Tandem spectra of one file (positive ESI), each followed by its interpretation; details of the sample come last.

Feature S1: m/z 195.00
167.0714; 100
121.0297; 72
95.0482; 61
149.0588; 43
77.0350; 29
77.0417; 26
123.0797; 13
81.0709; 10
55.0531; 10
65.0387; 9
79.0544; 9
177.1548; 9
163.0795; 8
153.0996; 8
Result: No confident match or formula. Observed at 18.3 min.

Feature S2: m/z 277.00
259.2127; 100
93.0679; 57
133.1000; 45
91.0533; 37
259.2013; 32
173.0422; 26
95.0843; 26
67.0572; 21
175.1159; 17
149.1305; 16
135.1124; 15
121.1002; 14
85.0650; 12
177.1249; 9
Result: No annotation. Observed at 18.3 min.

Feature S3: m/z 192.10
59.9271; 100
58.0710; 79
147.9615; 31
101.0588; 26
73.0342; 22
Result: Reads as inorganic or metal-containing ion. A better scan would help confirm this. Observed at 18.3 min.

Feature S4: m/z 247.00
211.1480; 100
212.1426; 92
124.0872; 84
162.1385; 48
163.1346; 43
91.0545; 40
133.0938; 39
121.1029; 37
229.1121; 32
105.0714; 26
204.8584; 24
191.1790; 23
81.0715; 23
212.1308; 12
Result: Reads as inorganic or metal-containing ion. A better scan would help confirm this. Observed at 18.3 min.

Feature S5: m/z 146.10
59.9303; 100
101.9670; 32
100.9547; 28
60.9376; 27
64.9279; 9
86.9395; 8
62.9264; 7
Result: Reads as inorganic or metal-containing ion. Observed at 18.3 min.

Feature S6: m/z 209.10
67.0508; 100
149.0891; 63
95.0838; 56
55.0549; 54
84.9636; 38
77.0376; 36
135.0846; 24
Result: Reads as inorganic or metal-containing ion. A better scan would help confirm this. Observed at 18.3 min.

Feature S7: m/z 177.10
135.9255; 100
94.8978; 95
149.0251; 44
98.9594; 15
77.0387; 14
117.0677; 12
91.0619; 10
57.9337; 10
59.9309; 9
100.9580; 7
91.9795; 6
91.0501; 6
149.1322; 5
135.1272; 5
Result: No annotation. Observed at 18.3 min.

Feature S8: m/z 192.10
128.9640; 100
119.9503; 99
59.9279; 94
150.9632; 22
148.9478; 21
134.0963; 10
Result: Reads as inorganic or metal-containing ion. A better scan would help confirm this. Observed at 18.3 min.

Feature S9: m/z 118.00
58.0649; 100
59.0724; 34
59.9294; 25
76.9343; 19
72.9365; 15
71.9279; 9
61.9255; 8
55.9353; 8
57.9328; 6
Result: Reads as inorganic or metal-containing ion. A better scan would help confirm this. Observed at 18.2 min.

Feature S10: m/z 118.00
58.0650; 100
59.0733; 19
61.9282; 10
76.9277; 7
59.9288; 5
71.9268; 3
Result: Reads as inorganic or metal-containing ion. A better scan would help confirm this. Observed at 18.3 min.

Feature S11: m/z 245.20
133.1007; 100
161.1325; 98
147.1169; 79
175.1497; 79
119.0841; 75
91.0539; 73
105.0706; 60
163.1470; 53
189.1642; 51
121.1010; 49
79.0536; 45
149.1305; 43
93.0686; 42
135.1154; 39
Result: Reads as inorganic or metal-containing ion. A better scan would help confirm this. Observed at 18.3 min.

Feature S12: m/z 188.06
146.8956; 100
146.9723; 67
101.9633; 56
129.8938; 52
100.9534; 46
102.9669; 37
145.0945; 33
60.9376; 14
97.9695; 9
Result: Reads as inorganic or metal-containing ion. Observed at 18.3 min.

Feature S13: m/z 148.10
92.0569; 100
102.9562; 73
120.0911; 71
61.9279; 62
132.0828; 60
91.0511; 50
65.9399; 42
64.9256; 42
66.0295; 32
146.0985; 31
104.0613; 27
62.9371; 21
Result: Reads as inorganic or metal-containing ion. A better scan would help confirm this. Observed at 18.3 min.

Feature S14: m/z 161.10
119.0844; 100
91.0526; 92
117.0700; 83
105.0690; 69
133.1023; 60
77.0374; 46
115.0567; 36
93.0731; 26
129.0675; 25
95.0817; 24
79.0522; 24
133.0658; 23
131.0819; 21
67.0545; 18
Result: No confident match or formula. Observed at 18.3 min.

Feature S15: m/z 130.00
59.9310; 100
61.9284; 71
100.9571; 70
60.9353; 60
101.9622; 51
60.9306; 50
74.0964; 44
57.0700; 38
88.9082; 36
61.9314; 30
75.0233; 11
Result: Reads as inorganic or metal-containing ion. Observed at 18.2 min.

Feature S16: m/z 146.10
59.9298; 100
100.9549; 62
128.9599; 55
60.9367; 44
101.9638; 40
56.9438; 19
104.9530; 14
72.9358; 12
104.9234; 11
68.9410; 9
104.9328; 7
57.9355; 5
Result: Reads as inorganic or metal-containing ion. Observed at 18.2 min.

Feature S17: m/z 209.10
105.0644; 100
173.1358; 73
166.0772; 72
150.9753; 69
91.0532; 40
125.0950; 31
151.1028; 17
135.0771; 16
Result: Reads as inorganic or metal-containing ion. A better scan would help confirm this. Observed at 18.3 min.

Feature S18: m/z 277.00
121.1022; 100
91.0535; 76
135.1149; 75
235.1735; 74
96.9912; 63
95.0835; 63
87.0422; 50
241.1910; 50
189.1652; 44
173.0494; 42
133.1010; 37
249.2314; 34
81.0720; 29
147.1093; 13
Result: No confident match or formula. Observed at 18.2 min.

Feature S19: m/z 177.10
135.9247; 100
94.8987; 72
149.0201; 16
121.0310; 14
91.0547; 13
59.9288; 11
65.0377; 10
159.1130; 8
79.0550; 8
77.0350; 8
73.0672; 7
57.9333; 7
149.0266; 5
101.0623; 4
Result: Unassigned. Observed at 18.2 min.

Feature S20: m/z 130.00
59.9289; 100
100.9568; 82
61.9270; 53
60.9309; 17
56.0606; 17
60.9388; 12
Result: Reads as inorganic or metal-containing ion. Observed at 18.3 min.

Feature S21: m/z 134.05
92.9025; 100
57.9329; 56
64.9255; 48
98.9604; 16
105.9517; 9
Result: Reads as inorganic or metal-containing ion. Observed at 18.3 min.

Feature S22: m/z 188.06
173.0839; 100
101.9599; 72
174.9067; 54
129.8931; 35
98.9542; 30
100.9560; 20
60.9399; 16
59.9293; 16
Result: Reads as inorganic or metal-containing ion. A better scan would help confirm this. Observed at 18.3 min.

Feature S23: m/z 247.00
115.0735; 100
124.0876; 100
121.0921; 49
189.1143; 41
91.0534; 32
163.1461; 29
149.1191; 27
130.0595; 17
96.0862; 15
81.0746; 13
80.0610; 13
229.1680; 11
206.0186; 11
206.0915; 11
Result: Reads as inorganic or metal-containing ion. A better scan would help confirm this. Observed at 18.3 min.

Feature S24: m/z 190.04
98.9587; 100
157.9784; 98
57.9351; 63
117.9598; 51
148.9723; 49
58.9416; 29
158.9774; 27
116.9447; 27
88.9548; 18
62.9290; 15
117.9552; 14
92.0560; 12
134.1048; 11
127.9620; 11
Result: Reads as inorganic or metal-containing ion. A better scan would help confirm this. Observed at 18.3 min.

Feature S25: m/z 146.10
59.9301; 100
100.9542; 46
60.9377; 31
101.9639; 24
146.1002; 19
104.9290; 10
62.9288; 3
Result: Reads as inorganic or metal-containing ion. Observed at 18.3 min.

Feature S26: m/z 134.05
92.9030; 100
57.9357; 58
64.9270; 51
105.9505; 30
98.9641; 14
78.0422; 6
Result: Reads as inorganic or metal-containing ion. Observed at 18.3 min.

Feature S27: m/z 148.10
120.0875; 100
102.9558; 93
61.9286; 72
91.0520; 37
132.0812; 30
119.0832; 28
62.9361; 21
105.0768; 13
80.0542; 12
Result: Reads as inorganic or metal-containing ion. A better scan would help confirm this. Observed at 18.3 min.

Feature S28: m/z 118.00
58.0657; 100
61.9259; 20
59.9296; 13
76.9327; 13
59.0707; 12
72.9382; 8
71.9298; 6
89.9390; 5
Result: Reads as inorganic or metal-containing ion. A better scan would help confirm this. Observed at 18.3 min.

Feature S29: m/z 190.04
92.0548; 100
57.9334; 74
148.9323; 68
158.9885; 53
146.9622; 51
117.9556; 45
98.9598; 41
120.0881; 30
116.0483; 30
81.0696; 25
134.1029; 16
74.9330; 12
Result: Reads as inorganic or metal-containing ion. A better scan would help confirm this. Observed at 18.3 min.

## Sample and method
Species: Mus musculus
MS platform: ABI Sciex 5600 TripleTOF
Preparation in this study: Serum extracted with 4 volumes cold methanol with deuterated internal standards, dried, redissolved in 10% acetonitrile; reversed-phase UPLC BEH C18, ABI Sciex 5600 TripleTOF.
Genotype: wild type
Treatment: PCB126
Material: serum
Sample: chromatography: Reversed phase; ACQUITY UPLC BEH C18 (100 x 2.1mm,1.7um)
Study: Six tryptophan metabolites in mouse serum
